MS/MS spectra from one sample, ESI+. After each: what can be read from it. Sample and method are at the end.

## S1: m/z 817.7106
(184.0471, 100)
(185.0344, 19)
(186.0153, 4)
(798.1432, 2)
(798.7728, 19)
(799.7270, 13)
Ion formula probably C47H96N2O6P+. What was isolated is the M+2 isotope of that ion. Observed at 24.4 min.

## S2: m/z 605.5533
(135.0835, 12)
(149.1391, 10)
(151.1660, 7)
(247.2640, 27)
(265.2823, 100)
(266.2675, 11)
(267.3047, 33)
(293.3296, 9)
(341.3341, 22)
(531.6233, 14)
Ion formula probably C39H73O4+. Much of the strong signal is not assigned to this ion. Observed at 24.4 min.

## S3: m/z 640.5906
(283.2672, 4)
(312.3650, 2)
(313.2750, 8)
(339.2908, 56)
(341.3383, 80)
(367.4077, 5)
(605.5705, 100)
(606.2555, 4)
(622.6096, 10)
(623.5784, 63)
Ion formula probably C39H78NO5+. Observed at 24.5 min.

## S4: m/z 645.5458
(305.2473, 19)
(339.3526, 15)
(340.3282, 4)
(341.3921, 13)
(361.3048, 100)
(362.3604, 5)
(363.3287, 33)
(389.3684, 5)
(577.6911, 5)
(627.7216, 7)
Ion formula probably C39H74NaO5+. This ion alone may not settle the call. Observed at 24.5 min.

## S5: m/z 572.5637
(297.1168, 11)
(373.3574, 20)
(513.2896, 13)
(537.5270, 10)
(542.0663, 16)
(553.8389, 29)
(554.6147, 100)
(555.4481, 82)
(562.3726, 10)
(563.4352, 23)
Ion formula probably C35H74NO4+. A better scan would help confirm this. Observed at 24.6 min.

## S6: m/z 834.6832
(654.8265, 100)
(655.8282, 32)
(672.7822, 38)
The ion is C48H93NNaO8+. This ion alone may not settle the call. Observed at 24.6 min.

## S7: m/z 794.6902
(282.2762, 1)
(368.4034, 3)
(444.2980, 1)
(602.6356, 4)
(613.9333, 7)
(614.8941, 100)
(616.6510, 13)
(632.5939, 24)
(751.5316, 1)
Ion formula probably C48H92NO7+. Much of the strong signal is not assigned to this ion. Observed at 24.6 min.

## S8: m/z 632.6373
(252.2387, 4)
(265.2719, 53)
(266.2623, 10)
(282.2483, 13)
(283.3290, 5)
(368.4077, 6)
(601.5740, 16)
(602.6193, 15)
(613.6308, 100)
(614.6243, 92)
Ion formula probably C42H82NO2+. A better scan would help confirm this. Much of the strong signal is not assigned to this ion. Observed at 24.6 min.

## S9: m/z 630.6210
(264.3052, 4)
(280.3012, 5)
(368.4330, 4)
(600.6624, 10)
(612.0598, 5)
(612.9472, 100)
Reads as inorganic or metal-containing ion. Observed at 24.8 min.

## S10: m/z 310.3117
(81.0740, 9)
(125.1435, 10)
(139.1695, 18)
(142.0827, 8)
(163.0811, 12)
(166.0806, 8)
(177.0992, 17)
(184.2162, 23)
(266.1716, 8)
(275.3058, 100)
Ion formula probably C20H40NO+. Much of the strong signal is not assigned to this ion. Observed at 24.8 min.

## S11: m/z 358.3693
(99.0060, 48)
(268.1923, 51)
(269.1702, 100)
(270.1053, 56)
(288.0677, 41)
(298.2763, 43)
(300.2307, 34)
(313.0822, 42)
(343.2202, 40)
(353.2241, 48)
Ion formula probably C22H48NO2+. Observed at 24.8 min.

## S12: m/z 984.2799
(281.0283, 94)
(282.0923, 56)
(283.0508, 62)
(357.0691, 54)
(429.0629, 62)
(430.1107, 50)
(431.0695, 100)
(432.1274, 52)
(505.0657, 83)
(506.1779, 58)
Reads as siloxane background ion. A better scan would help confirm this. Observed at 24.8 min.

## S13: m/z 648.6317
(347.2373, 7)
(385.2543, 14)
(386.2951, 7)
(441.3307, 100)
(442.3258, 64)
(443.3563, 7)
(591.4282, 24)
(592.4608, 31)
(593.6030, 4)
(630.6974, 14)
The ion is C42H82NO3+. A better scan would help confirm this. Much of the strong signal is not assigned to this ion. Observed at 24.8 min.

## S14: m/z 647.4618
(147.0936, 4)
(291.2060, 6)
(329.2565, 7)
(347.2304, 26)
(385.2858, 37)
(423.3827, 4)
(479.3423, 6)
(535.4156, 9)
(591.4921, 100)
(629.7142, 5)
The ion is C42H64O3P+. A better scan would help confirm this. Much of the strong signal is not assigned to this ion. Observed at 24.9 min.

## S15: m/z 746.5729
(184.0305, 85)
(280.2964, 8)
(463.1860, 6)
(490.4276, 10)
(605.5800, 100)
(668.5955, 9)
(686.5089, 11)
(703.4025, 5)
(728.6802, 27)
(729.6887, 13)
Tentatively the lipid PE 36:1 (C41H80NO8P, [M+H]+). Observed at 24.9 min.

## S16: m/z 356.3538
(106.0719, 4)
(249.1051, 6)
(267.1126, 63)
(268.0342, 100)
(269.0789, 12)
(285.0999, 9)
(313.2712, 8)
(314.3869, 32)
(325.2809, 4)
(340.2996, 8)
Ion formula probably C22H46NO2+. Much of the strong signal is not assigned to this ion. Observed at 24.9 min.

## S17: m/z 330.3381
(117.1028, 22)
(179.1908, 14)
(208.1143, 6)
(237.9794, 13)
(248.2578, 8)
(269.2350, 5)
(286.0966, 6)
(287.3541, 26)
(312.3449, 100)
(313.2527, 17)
The ion is C20H44NO2+. Much of the strong signal is not assigned to this ion. Observed at 24.9 min.

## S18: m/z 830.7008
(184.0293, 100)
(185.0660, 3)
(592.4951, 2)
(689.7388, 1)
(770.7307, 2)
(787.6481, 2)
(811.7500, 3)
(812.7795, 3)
Ion formula probably C48H97NO7P+. A better scan would help confirm this. Observed at 24.9 min.
Annotated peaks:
m/z 184.0293 C8H9O3P+•

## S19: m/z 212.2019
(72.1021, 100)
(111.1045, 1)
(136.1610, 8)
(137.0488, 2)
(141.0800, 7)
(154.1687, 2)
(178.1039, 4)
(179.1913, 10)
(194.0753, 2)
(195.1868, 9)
Ion formula probably C13H26NO+. Much of the strong signal is not assigned to this ion. Observed at 24.9 min.

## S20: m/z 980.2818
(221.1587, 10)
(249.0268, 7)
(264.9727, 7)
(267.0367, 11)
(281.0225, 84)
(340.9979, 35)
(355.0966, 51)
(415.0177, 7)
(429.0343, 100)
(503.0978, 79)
Reads as siloxane background ion. A better scan would help confirm this. Observed at 25.0 min.

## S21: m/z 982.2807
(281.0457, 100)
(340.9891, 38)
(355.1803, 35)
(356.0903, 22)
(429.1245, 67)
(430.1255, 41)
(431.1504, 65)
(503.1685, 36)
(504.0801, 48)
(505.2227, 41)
Reads as siloxane background ion. A better scan would help confirm this. Observed at 25.0 min.

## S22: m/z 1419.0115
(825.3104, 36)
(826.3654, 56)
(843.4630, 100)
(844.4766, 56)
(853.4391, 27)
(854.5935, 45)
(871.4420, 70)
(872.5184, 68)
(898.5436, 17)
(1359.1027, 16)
Ion formula probably C77H146NO17P2+. Much of the strong signal is not assigned to this ion. Observed at 25.0 min.

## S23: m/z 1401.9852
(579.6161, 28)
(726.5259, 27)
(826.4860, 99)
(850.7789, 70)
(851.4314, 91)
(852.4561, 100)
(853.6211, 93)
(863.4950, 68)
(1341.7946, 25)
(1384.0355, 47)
Ion formula probably C77H143O17P2+. This ion alone may not settle the call. Much of the strong signal is not assigned to this ion. Observed at 25.1 min.

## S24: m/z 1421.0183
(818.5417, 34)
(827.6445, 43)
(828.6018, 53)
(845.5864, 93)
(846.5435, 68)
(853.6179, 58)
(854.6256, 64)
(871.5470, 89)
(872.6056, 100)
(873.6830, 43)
Ion formula probably C77H146NO17P2+. What was isolated is the M+2 isotope of that ion. Observed at 25.1 min.

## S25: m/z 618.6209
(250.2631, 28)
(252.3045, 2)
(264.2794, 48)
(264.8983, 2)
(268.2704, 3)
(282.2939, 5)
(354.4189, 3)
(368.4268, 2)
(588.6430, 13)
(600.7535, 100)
Ion formula probably C41H80NO2+. Much of the strong signal is not assigned to this ion. Observed at 25.1 min.

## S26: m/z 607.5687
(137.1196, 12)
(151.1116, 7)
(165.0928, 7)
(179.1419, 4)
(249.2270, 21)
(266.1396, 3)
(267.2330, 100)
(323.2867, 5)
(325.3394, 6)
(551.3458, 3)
Ion formula probably C39H75O4+. Observed at 25.2 min.
Annotated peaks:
m/z 267.2330 C17H31O2+
m/z 151.1116 C10H15O+

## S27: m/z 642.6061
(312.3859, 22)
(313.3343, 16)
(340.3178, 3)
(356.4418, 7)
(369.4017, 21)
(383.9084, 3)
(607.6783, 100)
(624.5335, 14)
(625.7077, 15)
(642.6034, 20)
Ion formula probably C39H80NO5+. A better scan would help confirm this. Much of the strong signal is not assigned to this ion. Observed at 25.2 min.

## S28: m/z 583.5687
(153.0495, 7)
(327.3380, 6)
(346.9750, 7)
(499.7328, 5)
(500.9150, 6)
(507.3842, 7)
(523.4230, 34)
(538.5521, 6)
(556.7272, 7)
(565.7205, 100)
The ion is C37H75O4+. A better scan would help confirm this. Much of the strong signal is not assigned to this ion. Observed at 25.3 min.

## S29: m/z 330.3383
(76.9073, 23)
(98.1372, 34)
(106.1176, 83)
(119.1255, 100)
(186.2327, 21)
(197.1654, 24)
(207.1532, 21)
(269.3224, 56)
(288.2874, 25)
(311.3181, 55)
Ion formula probably C20H44NO2+. Much of the strong signal is not assigned to this ion. Observed at 25.3 min.

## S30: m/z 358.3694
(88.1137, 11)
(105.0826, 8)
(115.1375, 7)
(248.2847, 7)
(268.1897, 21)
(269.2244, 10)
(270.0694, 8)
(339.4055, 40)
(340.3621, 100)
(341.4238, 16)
Ion formula probably C22H48NO2+. Observed at 25.4 min.

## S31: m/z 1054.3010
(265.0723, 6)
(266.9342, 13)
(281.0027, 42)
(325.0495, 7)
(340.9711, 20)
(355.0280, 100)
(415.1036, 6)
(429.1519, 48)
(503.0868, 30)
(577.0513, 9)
Reads as siloxane background ion. A better scan would help confirm this. Observed at 25.4 min.

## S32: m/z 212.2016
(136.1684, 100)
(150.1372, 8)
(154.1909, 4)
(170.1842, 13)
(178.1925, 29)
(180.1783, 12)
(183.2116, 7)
Ion formula probably C13H26NO+. Observed at 25.4 min.

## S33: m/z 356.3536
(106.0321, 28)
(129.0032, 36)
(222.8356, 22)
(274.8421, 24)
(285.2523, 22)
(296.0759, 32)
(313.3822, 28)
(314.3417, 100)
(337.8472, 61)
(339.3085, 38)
The ion is C22H46NO2+. Much of the strong signal is not assigned to this ion. Observed at 25.5 min.

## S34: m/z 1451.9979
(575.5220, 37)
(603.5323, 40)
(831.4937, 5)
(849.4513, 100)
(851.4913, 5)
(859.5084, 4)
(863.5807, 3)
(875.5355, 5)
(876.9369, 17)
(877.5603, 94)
Ion formula probably C79H146NaO17P2+. A better scan would help confirm this. Much of the strong signal is not assigned to this ion. Observed at 25.5 min.

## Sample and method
Sample origin: Homo sapiens
Instrument: LTQ Orbitrap Velos
Study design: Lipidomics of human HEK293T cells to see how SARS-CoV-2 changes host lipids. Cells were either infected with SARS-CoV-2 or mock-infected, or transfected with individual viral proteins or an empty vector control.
Material: cells
Strain: HEK293T
Time: 48 h
Treatment: viral protein NSP12 plasmid
Data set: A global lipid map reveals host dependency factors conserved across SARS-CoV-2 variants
